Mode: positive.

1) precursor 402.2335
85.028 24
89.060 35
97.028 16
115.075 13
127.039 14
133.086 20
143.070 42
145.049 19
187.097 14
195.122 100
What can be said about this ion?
Candidate ion formulas, none certain: C16H36NO10+, score 0.32. Fragments with one fitting formula: 143.070 C7H11O3+, 133.086 C6H13O3+, 127.039 C6H7O3+, 115.075 C6H11O2+, 97.028 C5H5O2+, 89.060 C4H9O2+, 85.028 C4H5O2+. tR 33 s.

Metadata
Organism or sample type: Cucumis melo and Bacillus subtilis
Instrument: Q Exactive
Preparation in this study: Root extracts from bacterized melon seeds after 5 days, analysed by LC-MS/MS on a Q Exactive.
Setting: root position: extremo
Material: seed root
Time: 5 days
Genotype: bslA knockout
Dataset: Bacterized roots 3
Accession: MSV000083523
